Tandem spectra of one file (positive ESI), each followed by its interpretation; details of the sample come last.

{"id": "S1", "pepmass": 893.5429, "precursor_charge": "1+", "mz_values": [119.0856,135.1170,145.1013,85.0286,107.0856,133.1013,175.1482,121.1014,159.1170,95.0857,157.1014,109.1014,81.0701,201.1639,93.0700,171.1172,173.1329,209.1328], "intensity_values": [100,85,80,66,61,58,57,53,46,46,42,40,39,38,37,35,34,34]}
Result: Ion formula probably C52H77O12+. It comes off at 5.5 min.
Peak assignments: 81.0701 C6H9+; 85.0286 C4H5O2+; 93.0700 C7H9+; 95.0857 C7H11+; 107.0856 C8H11+; 109.1014 C8H13+; 119.0856 C9H11+; 121.1014 C9H13+; 133.1013 C10H13+; 135.1170 C10H15+; 145.1013 C11H13+; 157.1014 C12H13+; 159.1170 C12H15+; 171.1172 C13H15+; 173.1329 C13H17+; 175.1482 C13H19+; 201.1639 C15H21+; 209.1328 C16H17+

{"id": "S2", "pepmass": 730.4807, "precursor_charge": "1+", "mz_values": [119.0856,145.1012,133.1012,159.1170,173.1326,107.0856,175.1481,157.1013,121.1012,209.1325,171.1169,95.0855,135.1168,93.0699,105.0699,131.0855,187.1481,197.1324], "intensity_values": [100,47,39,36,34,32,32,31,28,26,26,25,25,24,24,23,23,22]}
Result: Ranked ion formulas (unconfirmed): C42H69NO7P+ (score 0.34, explains 100%). Fragments with one fitting formula: 173.1326 C13H17+, 171.1169 C13H15+, 159.1170 C12H15+, 157.1013 C12H13+, 145.1012 C11H13+, 135.1168 C10H15+, 133.1012 C10H13+, 131.0855 C10H11+, 121.1012 C9H13+, 119.0856 C9H11+, 107.0856 C8H11+, 105.0699 C8H9+, 95.0855 C7H11+, 93.0699 C7H9+. It comes off at 5.6 min.

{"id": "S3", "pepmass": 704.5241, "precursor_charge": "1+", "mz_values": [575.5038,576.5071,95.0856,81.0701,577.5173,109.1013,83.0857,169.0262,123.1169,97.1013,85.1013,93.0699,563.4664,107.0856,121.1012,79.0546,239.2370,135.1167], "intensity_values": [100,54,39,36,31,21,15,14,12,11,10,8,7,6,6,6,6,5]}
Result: C38H75NO8P+; most likely C38H71O8P as [M+NH4]+. No structure assigned. Likely class: Glycerophospholipids. It comes off at 5.6 min.
Ranked candidates for C38H71O8P [M+NH4]+: CCCCCC=CCC=CCCCCCCCC(=O)OC(COC(=O)CCCCCCCCCCCCCCC)COP(=O)(O)OC 0.30; CCCCCC=CCC=CCCCCCCCC(=O)OCC(COP(=O)(O)OC)OC(=O)CCCCCCCCCCCCCCC (in silico) 0.04; not listed 0.66
Peak assignments: 79.0546 C6H7+; 81.0701 C6H9+; 83.0857 C6H11+; 85.1013 C6H13+; 93.0699 C7H9+; 95.0856 C7H11+; 97.1013 C7H13+; 107.0856 C8H11+; 109.1013 C8H13+; 121.1012 C9H13+; 123.1169 C9H15+; 135.1167 C10H15+; 169.0262 C4H10O5P+; 239.2370 C16H31O+; 563.4664 C35H63O5+; 575.5038 C37H67O4+; 577.5173 C37H69O4+

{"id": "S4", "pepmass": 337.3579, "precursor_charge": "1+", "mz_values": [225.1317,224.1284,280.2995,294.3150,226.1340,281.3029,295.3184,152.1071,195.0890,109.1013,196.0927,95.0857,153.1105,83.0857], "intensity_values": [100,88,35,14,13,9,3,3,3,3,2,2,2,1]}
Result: Ion formula probably C22H45N2+. It comes off at 5.6 min.

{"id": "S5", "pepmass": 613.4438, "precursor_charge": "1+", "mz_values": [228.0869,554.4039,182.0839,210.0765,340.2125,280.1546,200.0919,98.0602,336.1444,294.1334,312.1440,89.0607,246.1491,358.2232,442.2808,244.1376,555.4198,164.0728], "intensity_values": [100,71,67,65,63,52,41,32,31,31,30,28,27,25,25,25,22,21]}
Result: Ion formula probably C36H62NaO6+. This ion alone may not settle the call. Much of the strong signal is not assigned to this ion. It comes off at 5.7 min.

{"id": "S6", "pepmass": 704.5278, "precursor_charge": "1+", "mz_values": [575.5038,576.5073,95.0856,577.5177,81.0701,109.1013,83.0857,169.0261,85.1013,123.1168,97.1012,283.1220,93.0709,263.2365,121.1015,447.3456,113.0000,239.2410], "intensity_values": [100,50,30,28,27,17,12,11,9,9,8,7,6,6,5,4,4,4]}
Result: C38H75NO8P+; most likely C38H71O8P as [M+NH4]+. No structure assigned. It comes off at 5.7 min.
Ranked candidates for C38H71O8P [M+NH4]+: CCCCCC=CCC=CCCCCCCCC(=O)OC(COC(=O)CCCCCCCCCCCCCCC)COP(=O)(O)OC 0.30; CCCCCC=CCC=CCCCCCCCC(=O)OCC(COP(=O)(O)OC)OC(=O)CCCCCCCCCCCCCCC (in silico) 0.04; not listed 0.66
Peak assignments: 81.0701 C6H9+; 83.0857 C6H11+; 85.1013 C6H13+; 93.0709 C7H9+; 95.0856 C7H11+; 97.1012 C7H13+; 109.1013 C8H13+; 121.1015 C9H13+; 123.1168 C9H15+; 169.0261 C4H10O5P+; 263.2365 C18H31O+; 575.5038 C37H67O4+; 577.5177 C37H69O4+

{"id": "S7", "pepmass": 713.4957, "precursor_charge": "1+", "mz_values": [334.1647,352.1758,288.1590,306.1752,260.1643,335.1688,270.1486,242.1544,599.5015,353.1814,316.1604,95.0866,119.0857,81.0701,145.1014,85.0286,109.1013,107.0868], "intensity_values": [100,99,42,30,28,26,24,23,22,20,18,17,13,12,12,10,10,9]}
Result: Fragments with one fitting formula: 145.1014 C11H13+, 119.0857 C9H11+, 109.1013 C8H13+, 85.0286 C4H5O2+, 81.0701 C6H9+. It comes off at 5.7 min.

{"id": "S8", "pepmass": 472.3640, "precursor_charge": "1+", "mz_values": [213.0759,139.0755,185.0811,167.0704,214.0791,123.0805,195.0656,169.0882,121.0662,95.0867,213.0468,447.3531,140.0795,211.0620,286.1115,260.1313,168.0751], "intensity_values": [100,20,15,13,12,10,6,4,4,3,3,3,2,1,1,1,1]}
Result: Ion formula probably C26H50NO6+. This ion alone may not settle the call. It comes off at 5.8 min.
Peak assignments: 123.0805 C8H11O+; 139.0755 C8H11O2+; 167.0704 C9H11O3+; 185.0811 C9H13O4+; 195.0656 C10H11O4+; 213.0759 C10H13O5+

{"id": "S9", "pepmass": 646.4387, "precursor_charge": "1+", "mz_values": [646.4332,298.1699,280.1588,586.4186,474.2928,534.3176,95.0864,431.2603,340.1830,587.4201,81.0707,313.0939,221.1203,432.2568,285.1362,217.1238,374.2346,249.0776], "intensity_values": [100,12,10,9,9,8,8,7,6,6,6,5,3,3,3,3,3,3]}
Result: Mass differences fit C2H4O2 to 586.4186. It comes off at 5.8 min.

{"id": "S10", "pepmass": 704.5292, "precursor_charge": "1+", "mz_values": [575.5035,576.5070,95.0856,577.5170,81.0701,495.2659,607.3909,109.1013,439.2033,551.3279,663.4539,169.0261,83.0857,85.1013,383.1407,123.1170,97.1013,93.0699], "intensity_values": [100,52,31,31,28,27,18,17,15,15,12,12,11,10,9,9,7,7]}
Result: Fragments with one fitting formula: 123.1170 C9H15+, 109.1013 C8H13+, 97.1013 C7H13+, 95.0856 C7H11+, 93.0699 C7H9+, 85.1013 C6H13+, 83.0857 C6H11+, 81.0701 C6H9+. It comes off at 5.8 min.

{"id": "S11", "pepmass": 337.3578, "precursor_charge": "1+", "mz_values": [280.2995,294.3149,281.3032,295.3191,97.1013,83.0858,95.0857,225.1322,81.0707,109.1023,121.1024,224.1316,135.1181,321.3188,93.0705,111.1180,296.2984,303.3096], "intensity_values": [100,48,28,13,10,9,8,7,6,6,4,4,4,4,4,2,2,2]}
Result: Ranked ion formulas (unconfirmed): C22H45N2+ (score 0.59, explains 47%). Assuming C22H45N2+: fragment formulas: 294.3149 C20H40N+, 280.2995 C19H38N+, 97.1013 C7H13+, 95.0857 C7H11+, 83.0858 C6H11+, 81.0707 C6H9+. It comes off at 5.8 min.

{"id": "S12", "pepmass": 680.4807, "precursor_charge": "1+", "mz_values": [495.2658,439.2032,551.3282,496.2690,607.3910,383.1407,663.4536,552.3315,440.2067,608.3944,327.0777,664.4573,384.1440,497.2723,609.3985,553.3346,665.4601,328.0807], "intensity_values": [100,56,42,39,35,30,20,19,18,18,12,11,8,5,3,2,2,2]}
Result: Likely Tris(2,4-di-tert-butylphenyl)phosphate, CC(C)(C)c1ccc(OP(=O)(Oc2ccc(C(C)(C)C)cc2C(C)(C)C)Oc2ccc(C(C)(C)C)cc2C(C)(C)C)c(C(C)(C)C)c1 (C42H63O4P, [M+NH4]+). It comes off at 5.8 min.
Ranked candidates for C42H63O4P [M+NH4]+: Tris(2,4-di-tert-butylphenyl)phosphate, CC(C)(C)c1ccc(OP(=O)(Oc2ccc(C(C)(C)C)cc2C(C)(C)C)Oc2ccc(C(C)(C)C)cc2C(C)(C)C)c(C(C)(C)C)c1 0.86; not listed 0.14
Peak assignments: 327.0777 C18H16O4P+; 383.1407 C22H24O4P+; 439.2032 C26H32O4P+; 495.2658 C30H40O4P+; 551.3282 C34H48O4P+; 607.3910 C38H56O4P+ loss of C4H11N; 663.4536 C42H64O4P+ loss of NH3

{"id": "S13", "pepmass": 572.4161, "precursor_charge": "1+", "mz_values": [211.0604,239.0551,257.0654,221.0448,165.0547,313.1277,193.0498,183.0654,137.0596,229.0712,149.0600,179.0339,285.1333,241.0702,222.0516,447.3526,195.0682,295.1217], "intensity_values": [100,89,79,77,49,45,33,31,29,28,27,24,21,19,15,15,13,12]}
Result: Ion formula probably C31H58NO8+. It comes off at 5.9 min.
Peak assignments: 137.0596 C8H9O2+; 149.0600 C9H9O2+; 165.0547 C9H9O3+; 179.0339 C9H7O4+; 183.0654 C9H11O4+; 193.0498 C10H9O4+; 195.0682 C13H9NO+•; 211.0604 C10H11O5+; 221.0448 C11H9O5+; 222.0516 C11H10O5+•; 229.0712 C10H13O6+; 239.0551 C11H11O6+; 241.0702 C11H13O6+; 257.0654 C11H13O7+; 285.1333 C14H21O6+; 313.1277 C15H21O7+

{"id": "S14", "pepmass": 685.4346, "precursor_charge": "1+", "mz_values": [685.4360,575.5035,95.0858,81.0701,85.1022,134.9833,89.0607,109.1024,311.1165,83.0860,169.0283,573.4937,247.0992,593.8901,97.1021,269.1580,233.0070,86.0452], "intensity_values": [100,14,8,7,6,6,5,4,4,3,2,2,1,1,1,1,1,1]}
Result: Ion formula probably C42H63NaO4P+. This ion alone may not settle the call. It comes off at 6.0 min.

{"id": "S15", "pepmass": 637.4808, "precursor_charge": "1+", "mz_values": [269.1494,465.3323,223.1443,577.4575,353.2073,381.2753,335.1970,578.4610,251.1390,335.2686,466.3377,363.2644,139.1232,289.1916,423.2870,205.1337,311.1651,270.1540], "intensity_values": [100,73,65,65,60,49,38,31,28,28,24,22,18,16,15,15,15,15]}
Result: Ranked ion formulas (unconfirmed): C36H65N2O7+ (score 0.16, explains 87%). Mass differences fit C2H4O2 to 577.4575. Fragments with one fitting formula: 139.1232 C8H15N2+. It comes off at 6.0 min.

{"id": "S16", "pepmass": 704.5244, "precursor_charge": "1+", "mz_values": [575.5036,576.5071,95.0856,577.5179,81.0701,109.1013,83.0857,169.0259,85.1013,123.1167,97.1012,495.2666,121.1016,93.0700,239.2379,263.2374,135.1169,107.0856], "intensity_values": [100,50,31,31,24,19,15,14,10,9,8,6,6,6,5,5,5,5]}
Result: C38H75NO8P+; most likely C38H71O8P as [M+NH4]+. No structure assigned. It comes off at 6.1 min.
Ranked candidates for C38H71O8P [M+NH4]+: CCCCCC=CCC=CCCCCCCCC(=O)OC(COC(=O)CCCCCCCCCCCCCCC)COP(=O)(O)OC 0.30; CCCCCC=CCC=CCCCCCCCC(=O)OCC(COP(=O)(O)OC)OC(=O)CCCCCCCCCCCCCCC (in silico) 0.04; not listed 0.66
Peak assignments: 81.0701 C6H9+; 83.0857 C6H11+; 85.1013 C6H13+; 93.0700 C7H9+; 95.0856 C7H11+; 97.1012 C7H13+; 107.0856 C8H11+; 109.1013 C8H13+; 121.1016 C9H13+; 123.1167 C9H15+; 135.1169 C10H15+; 169.0259 C4H10O5P+; 239.2379 C16H31O+; 263.2374 C18H31O+; 575.5036 C37H67O4+; 577.5179 C37H69O4+

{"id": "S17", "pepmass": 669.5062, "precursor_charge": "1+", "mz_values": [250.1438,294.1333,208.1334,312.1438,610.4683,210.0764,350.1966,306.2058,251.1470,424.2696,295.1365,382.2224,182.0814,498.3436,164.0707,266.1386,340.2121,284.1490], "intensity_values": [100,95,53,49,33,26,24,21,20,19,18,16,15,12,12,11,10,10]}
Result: Ion formula probably C37H69N2O8+. This ion alone may not settle the call. It comes off at 6.1 min.
Peak assignments: 164.0707 C9H10NO2+; 182.0814 C9H12NO3+; 208.1334 C12H18NO2+; 210.0764 C10H12NO4+; 250.1438 C14H20NO3+; 266.1386 C14H20NO4+; 284.1490 C14H22NO5+; 294.1333 C15H20NO5+; 306.2058 C18H28NO3+; 312.1438 C15H22NO6+; 340.2121 C18H30NO5+; 350.1966 C19H28NO5+; 382.2224 C20H32NO6+; 424.2696 C23H38NO6+; 498.3436 C27H48NO7+; 610.4683 C35H64NO7+ loss of C2H5NO

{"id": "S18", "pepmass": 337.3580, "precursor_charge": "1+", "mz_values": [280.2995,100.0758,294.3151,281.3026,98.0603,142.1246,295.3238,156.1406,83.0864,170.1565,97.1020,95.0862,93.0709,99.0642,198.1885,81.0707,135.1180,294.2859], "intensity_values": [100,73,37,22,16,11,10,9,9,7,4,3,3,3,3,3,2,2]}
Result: Fragments with one fitting formula: 100.0758 C5H10NO+, 98.0603 C5H8NO+. It comes off at 6.1 min.

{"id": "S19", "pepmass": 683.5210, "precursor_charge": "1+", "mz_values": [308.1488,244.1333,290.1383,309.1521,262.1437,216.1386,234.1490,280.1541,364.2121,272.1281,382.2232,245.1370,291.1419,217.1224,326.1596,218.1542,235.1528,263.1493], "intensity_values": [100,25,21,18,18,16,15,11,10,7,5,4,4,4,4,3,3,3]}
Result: Ion formula probably C38H71N2O8+. It comes off at 6.1 min.
Peak assignments: 216.1386 C14H18NO+; 234.1490 C14H20NO2+; 244.1333 C15H18NO2+; 262.1437 C15H20NO3+; 272.1281 C16H18NO3+; 280.1541 C15H22NO4+; 290.1383 C16H20NO4+; 308.1488 C16H22NO5+; 364.2121 C20H30NO5+; 382.2232 C20H32NO6+

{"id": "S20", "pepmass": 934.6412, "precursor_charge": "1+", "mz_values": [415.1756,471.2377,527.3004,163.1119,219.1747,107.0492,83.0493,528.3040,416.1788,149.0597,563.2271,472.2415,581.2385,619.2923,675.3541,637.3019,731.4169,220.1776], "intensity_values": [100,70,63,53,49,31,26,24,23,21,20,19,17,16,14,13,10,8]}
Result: Likely CC(C)(C)c1cc(CCC(=O)OCC(CO)(COC(=O)CCc2cc(C(C)(C)C)c(O)c(C(C)(C)C)c2)COC(=O)CCc2cc(C(C)(C)C)c(O)c(C(C)(C)C)c2)cc(C(C)(C)C)c1O (C56H84O10, [M+NH4]+). It comes off at 6.1 min.
Ranked candidates for C56H84O10 [M+NH4]+: CC(C)(C)c1cc(CCC(=O)OCC(CO)(COC(=O)CCc2cc(C(C)(C)C)c(O)c(C(C)(C)C)c2)COC(=O)CCc2cc(C(C)(C)C)c(O)c(C(C)(C)C)c2)cc(C(C)(C)C)c1O 0.74; not listed 0.26
Peak assignments: 83.0493 C5H7O+; 107.0492 C7H7O+ hydroxybenzyl; 149.0597 C9H9O2+; 163.1119 C11H15O+; 219.1747 C15H23O+ (piece *Cc1cc(C(C)(C)C)c(O)c(C(C)(C)C)c1); 415.1756 C23H27O7+; 471.2377 C27H35O7+; 527.3004 C31H43O7+; 581.2385 C32H37O10+; 637.3019 C36H45O10+

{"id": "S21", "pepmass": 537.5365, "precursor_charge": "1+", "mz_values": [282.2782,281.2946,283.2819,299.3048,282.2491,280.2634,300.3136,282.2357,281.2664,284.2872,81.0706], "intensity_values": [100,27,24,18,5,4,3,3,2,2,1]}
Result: [M+H]+ of C34H68N2O2; a weak lead is N-[2-(hexadecanoylamino)ethyl]hexadecanamide, CCCCCCCCCCCCCCCC(=O)NCCNC(=O)CCCCCCCCCCCCCCC or something close to it. Likely class: Fatty Acyls. It comes off at 6.1 min.
Ranked candidates for C34H68N2O2 [M+H]+: N-[2-(hexadecanoylamino)ethyl]hexadecanamide, CCCCCCCCCCCCCCCC(=O)NCCNC(=O)CCCCCCCCCCCCCCC 0.68; not listed 0.32
Peak assignments: 280.2634 C18H34NO+; 281.2946 C18H37N2+; 282.2782 C18H36NO+; 299.3048 C18H39N2O+

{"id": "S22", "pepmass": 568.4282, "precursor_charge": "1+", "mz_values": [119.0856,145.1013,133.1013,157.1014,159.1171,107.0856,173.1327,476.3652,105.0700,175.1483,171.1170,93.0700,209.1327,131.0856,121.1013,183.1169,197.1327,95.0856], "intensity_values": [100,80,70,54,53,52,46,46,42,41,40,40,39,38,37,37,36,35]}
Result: Ranked ion formulas (unconfirmed): C36H59NO2P+ (score 0.15, explains 100%). Fragments with one fitting formula: 173.1327 C13H17+, 171.1170 C13H15+, 159.1171 C12H15+, 157.1014 C12H13+, 145.1013 C11H13+, 133.1013 C10H13+, 131.0856 C10H11+, 121.1013 C9H13+, 119.0856 C9H11+, 107.0856 C8H11+, 105.0700 C8H9+, 95.0856 C7H11+, 93.0700 C7H9+. It comes off at 6.1 min.

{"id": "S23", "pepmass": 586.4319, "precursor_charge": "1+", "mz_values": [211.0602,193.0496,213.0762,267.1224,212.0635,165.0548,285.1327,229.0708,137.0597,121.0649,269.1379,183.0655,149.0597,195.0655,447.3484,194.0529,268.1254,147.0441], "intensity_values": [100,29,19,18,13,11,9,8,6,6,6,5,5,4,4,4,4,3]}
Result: Ion formula probably C32H60NO8+. It comes off at 6.1 min.
Peak assignments: 121.0649 C8H9O+; 137.0597 C8H9O2+; 149.0597 C9H9O2+; 165.0548 C9H9O3+; 183.0655 C9H11O4+; 193.0496 C10H9O4+; 211.0602 C10H11O5+; 213.0762 C10H13O5+; 229.0708 C10H13O6+; 267.1224 C14H19O5+; 269.1379 C14H21O5+; 285.1327 C14H21O6+

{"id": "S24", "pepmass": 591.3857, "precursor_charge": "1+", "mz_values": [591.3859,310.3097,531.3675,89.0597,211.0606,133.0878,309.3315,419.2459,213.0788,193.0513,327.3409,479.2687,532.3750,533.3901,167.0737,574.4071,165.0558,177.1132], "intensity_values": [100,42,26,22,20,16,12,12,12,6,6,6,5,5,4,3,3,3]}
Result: Ion formula probably C32H56NaO8+. This ion alone may not settle the call. It comes off at 6.2 min.

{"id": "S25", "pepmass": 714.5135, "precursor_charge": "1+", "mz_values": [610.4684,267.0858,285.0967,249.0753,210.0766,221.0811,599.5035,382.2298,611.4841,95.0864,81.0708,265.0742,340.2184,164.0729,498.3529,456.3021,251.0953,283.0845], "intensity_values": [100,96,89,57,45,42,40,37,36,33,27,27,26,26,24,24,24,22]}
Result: Unassigned. It comes off at 6.2 min.

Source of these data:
Sample origin: Zea mays with Bacillus subtilis
Instrument: Q-Exactive
Preparation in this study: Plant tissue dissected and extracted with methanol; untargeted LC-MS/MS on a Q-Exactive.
Material: corn plant tissue
Treatment: Bacillus subtilis inoculation
Extract: methanol
Dataset: Corn-Bacillus Interaction V
Tags: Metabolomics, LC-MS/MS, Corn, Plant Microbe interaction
